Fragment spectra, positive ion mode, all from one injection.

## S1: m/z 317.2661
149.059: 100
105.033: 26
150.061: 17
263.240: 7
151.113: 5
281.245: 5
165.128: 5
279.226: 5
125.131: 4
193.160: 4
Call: Ion formula probably C18H37O4+. A better scan would help confirm this. Retention time: 328 s.

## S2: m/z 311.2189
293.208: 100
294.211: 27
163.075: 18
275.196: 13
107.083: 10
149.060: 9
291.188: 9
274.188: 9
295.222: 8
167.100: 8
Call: Mass differences fit H2O to 293.208, 2 H2O to 275.196. Ion formula probably C18H31O4+. A better scan would help confirm this. Retention time: 328 s.

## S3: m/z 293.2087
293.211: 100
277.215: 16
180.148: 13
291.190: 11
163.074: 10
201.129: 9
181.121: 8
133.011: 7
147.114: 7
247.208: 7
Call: Ion formula C18H29O3+; adduct and structure open. A better scan would help confirm this. Retention time: 328 s.

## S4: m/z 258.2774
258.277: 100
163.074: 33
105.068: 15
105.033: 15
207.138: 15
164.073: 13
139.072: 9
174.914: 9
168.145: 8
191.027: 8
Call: Ion formula probably C16H36NO+. A better scan would help confirm this. Retention time: 329 s.

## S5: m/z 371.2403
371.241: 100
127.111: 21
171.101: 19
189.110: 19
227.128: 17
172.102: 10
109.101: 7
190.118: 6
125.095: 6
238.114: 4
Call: Ion formula probably C20H35O6+. A better scan would help confirm this. Retention time: 331 s.

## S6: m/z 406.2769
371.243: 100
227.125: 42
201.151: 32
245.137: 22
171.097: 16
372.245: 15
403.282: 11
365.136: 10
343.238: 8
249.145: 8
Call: Ion formula C20H40NO7+; adduct and structure open. Likely class: Glycerolipids. A better scan would help confirm this. Retention time: 331 s.

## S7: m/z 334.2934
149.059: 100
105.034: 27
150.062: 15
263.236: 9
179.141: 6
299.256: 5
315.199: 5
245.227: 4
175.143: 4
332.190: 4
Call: Ion formula probably C18H40NO4+. A better scan would help confirm this. Retention time: 334 s.

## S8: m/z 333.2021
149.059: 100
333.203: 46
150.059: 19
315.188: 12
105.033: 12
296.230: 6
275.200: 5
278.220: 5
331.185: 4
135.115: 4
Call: Mass differences fit H2O to 315.188. Ion formula probably C20H29O4+. A better scan would help confirm this. Retention time: 336 s.

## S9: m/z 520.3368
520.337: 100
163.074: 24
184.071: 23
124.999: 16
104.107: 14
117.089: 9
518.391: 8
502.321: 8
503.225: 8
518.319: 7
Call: Mass differences fit H2O to 502.321. Ion formula probably C26H51NO7P+. A better scan would help confirm this. Retention time: 339 s.

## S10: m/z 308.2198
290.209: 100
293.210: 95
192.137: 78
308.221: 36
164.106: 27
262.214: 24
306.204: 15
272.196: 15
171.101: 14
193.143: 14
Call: Mass differences fit H2O to 290.209, 2 H2O to 272.196, CH2O2 to 262.214. Ion formula probably C18H30NO3+. A better scan would help confirm this. Retention time: 340 s.

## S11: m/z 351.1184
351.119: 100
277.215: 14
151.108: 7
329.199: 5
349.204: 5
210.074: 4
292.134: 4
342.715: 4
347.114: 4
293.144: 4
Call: Ion formula probably C19H20NaO5+. This ion alone may not settle the call. Retention time: 341 s.

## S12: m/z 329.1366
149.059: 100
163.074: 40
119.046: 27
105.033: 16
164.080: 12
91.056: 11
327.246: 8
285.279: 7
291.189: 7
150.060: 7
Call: Ion formula probably C19H21O5+. A better scan would help confirm this. Retention time: 342 s.

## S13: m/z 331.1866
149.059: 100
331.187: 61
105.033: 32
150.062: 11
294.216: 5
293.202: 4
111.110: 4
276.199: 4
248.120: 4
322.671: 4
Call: Tentatively 2-(2-heptoxyethoxy)ethyl benzoate, CCCCCCCOCCOCCOC(=O)c1ccccc1 (C18H28O4, [M+Na]+). Retention time: 344 s.
Possible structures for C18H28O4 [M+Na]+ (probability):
  2-(2-heptoxyethoxy)ethyl benzoate, CCCCCCCOCCOCCOC(=O)c1ccccc1 53%
  something else 47%

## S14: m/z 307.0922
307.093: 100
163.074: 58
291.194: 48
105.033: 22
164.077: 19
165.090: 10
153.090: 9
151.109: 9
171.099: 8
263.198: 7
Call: Ion formula probably C17H16NaO4+. This ion alone may not settle the call. Retention time: 348 s.

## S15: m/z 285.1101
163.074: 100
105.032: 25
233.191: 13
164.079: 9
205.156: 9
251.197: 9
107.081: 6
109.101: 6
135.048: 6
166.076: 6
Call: Ion C17H17O4+, likely [M+H]+ of C17H16O4; structure open. Retention time: 349 s.
Possible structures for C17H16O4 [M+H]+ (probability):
  CC(COC(=O)c1ccccc1)OC(=O)c1ccccc1 47%
  3-benzoyloxypropyl benzoate, O=C(OCCCOC(=O)c1ccccc1)c1ccccc1 12%
  something else 41%

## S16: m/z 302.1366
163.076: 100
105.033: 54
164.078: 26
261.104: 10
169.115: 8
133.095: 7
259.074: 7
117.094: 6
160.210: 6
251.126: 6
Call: Ion formula probably C17H20NO4+. Retention time: 349 s.
Possible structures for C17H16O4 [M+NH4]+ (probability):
  CC(COC(=O)c1ccccc1)OC(=O)c1ccccc1 47%
  something else 53%

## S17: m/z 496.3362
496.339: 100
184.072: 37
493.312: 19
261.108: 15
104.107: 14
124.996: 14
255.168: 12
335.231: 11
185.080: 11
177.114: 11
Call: Ion formula probably C24H51NO7P+. A better scan would help confirm this. Retention time: 351 s.

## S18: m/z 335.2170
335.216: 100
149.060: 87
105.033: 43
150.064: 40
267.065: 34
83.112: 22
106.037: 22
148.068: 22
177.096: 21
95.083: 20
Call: Ion formula probably C18H32NaO4+. This ion alone may not settle the call. Much of the strong signal is not assigned to this ion. Retention time: 351 s.

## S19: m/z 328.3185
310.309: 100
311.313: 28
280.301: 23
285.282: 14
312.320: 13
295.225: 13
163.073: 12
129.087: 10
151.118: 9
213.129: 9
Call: Mass differences fit H2O to 310.309. Ion formula probably C20H42NO2+. Retention time: 351 s.

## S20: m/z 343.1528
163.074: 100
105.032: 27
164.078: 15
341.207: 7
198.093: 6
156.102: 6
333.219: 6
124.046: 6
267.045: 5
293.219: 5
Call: Tentatively Di(propylene glycol) dibenzoate, CC(COCC(C)OC(=O)c1ccccc1)OC(=O)c1ccccc1 (C20H22O5, [M+H]+). Retention time: 352 s.
Possible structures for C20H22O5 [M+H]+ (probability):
  Di(propylene glycol) dibenzoate, CC(COCC(C)OC(=O)c1ccccc1)OC(=O)c1ccccc1 60%
  2-(2-benzoyloxypropoxy)propyl benzoate, CC(COC(=O)c1ccccc1)OCC(C)OC(=O)c1ccccc1 7%
  3-(3-benzoyloxypropoxy)propyl benzoate, O=C(OCCCOCCCOC(=O)c1ccccc1)c1ccccc1 7%
  something else 26%

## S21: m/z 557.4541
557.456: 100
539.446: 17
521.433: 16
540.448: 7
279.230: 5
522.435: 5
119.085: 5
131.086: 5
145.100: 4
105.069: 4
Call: Mass differences fit H2O to 539.446, 2 H2O to 521.433. Ion formula probably C36H61O4+. Retention time: 354 s.

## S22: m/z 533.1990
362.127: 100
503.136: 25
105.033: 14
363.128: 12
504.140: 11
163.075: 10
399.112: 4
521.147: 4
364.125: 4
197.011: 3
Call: Ion formula probably C26H26FN8O4+. The call may need more than this one scan. Retention time: 356 s.
Possible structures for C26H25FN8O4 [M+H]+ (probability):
  C#CCN(Cc1cc2c(=O)[nH]c(C)nc2cc1C)c1ccc(C(=O)NC(CCc2nn[nH]n2)C(=O)O)c(F)c1 43%
  something else 57%

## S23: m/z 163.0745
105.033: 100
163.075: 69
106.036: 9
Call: Ion formula probably C10H11O2+. Possibly formed in the source. Retention time: 356 s.

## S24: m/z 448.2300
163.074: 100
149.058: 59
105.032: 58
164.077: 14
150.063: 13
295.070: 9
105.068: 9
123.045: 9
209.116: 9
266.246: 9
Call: Ion formula probably C24H34NO7+. A better scan would help confirm this. Retention time: 360 s.
Possible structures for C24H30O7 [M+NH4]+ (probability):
  CC(COCCOCCOCC(C)OC(=O)c1ccccc1)OC(=O)c1ccccc1 27%
  something else 73%

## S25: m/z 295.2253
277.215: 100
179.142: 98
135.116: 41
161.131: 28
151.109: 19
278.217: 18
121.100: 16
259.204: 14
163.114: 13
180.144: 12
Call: Mass differences fit H2O to 277.215, 2 H2O to 259.204. A weak lead: FA 18:3;O, C18H30O3, [M+H]+. Retention time: 363 s.

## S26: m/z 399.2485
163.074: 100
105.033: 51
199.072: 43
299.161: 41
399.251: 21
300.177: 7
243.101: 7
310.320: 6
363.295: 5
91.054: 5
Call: [M+H]+ of C18H39O7P, probably Tri(butoxyethyl)phosphate, CCCCOCCOP(=O)(OCCOCCCC)OCCOCCCC. Retention time: 368 s.
Possible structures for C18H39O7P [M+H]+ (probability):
  Tri(butoxyethyl)phosphate, CCCCOCCOP(=O)(OCCOCCCC)OCCOCCCC 78%
  tris[1-(2-methylpropoxy)ethyl] phosphate, CC(C)COC(C)OP(=O)(OC(C)OCC(C)C)OC(C)OCC(C)C 4%
  tris[2-(2-methylpropoxy)ethyl] phosphate, CC(C)COCCOP(=O)(OCCOCC(C)C)OCCOCC(C)C 4%
  something else 14%

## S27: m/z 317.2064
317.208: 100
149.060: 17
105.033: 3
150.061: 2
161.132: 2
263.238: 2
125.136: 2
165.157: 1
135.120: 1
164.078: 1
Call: Ion formula probably C18H30NaO3+. This ion alone may not settle the call. Retention time: 371 s.

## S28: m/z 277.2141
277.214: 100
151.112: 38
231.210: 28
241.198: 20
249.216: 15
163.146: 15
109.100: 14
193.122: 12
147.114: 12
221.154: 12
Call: Mass differences fit CO to 249.216. Ion formula probably C18H29O2+. Retention time: 371 s.

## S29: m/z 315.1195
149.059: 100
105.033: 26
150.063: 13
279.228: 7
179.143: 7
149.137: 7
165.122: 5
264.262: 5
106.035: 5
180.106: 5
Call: Tentatively Diethylene glycol dibenzoate, O=C(OCCOCCOC(=O)c1ccccc1)c1ccccc1 (C18H18O5, [M+H]+). Retention time: 374 s.
Possible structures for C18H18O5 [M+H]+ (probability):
  Diethylene glycol dibenzoate, O=C(OCCOCCOC(=O)c1ccccc1)c1ccccc1 52%
  something else 48%

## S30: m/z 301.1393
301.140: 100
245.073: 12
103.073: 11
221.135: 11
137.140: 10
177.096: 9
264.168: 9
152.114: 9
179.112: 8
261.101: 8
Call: Ion formula probably C16H22NaO4+. A better scan would help confirm this. Retention time: 375 s.

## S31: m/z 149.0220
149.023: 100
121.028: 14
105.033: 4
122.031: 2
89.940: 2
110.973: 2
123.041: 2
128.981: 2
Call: Mass differences fit CO2 to 105.033. Ion formula probably C8H5O3+. Retention time: 377 s.

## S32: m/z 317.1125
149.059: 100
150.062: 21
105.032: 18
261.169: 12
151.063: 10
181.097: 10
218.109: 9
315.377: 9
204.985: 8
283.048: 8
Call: Ion C15H22ClO5+, likely [M+H]+ of C15H21ClO5; structure open. A better scan would help confirm this. Retention time: 378 s.
Possible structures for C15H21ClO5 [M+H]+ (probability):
  2-[2-[2-(2-chloroethoxy)ethoxy]ethoxy]ethyl benzoate, O=C(OCCOCCOCCOCCCl)c1ccccc1 (in silico) 13%
  something else 87%

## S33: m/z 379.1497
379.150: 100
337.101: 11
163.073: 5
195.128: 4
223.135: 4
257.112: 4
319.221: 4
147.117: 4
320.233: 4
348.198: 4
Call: Mass differences fit C3H6 to 337.101. Ion formula probably C21H24NaO5+. This ion alone may not settle the call. Retention time: 382 s.

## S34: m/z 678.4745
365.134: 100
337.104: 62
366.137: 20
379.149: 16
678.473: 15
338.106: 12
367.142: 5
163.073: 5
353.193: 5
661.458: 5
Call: Ion formula probably C35H68NO11+. A better scan would help confirm this. Retention time: 383 s.

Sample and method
Sample origin: Homo sapiens
Instrument: maXis
Sample metadata: material: skin swab
Title: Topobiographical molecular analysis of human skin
